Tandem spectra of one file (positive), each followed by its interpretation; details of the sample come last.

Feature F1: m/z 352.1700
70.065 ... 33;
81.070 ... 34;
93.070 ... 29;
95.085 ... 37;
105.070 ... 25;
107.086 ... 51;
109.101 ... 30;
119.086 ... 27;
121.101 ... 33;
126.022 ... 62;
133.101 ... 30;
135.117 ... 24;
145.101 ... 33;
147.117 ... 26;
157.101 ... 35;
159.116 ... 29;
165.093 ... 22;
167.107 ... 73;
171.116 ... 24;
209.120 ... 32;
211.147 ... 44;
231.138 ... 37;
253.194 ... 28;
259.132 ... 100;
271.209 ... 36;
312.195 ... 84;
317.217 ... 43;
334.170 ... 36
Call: Fragments with one fitting formula: 159.116 C12H15+, 157.101 C12H13+, 147.117 C11H15+, 145.101 C11H13+, 135.117 C10H15+, 133.101 C10H13+, 121.101 C9H13+, 119.086 C9H11+, 109.101 C8H13+, 107.086 C8H11+, 105.070 C8H9+, 95.085 C7H11+, 93.070 C7H9+, 81.070 C6H9+, 70.065 C4H8N+. Commonly read as 70.065 (proline immonium), though other structures fit. It comes off at 199 s.

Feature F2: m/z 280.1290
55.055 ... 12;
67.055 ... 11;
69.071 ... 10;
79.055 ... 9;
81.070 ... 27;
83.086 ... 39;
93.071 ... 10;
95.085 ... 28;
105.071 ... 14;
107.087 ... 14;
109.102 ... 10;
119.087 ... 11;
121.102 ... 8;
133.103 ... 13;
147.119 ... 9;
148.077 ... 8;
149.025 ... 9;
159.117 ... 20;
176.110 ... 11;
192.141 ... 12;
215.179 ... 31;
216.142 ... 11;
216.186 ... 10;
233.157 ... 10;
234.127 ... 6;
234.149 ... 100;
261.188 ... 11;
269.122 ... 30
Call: Fragments with one fitting formula: 159.117 C12H15+, 121.102 C9H13+, 109.102 C8H13+, 107.087 C8H11+, 105.071 C8H9+, 95.085 C7H11+, 93.071 C7H9+, 83.086 C6H11+, 81.070 C6H9+, 79.055 C6H7+, 69.071 C5H9+, 67.055 C5H7+, 55.055 C4H7+. It comes off at 202 s.

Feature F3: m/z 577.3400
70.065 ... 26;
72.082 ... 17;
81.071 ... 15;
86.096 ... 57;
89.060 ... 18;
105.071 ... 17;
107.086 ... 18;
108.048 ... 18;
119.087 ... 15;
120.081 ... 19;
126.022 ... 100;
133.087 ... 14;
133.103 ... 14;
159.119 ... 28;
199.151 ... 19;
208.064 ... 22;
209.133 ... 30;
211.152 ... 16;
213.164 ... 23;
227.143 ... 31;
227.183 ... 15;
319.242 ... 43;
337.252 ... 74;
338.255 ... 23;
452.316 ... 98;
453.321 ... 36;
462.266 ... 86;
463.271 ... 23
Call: Fragments with one fitting formula: 120.081 C8H10N+, 107.086 C8H11+, 105.071 C8H9+, 89.060 C4H9O2+, 86.096 C5H12N+, 81.071 C6H9+, 72.082 C4H10N+, 70.065 C4H8N+. Commonly read as 120.081 (phenylalanine immonium), 89.060 (polyethylene glycol unit), 86.096 (leucine or isoleucine immonium), though other structures fit. It comes off at 207 s.

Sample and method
Organism or sample type: Mus musculus
Mass spectrometer: Q Exactive
Treatment: air (control)
Time: age 13 weeks
Material: feces
Medium: high-fat diet
Health: healthy
Genotype: Ldlr knockout
Method: RPLC positive mode Q Exactive
Title: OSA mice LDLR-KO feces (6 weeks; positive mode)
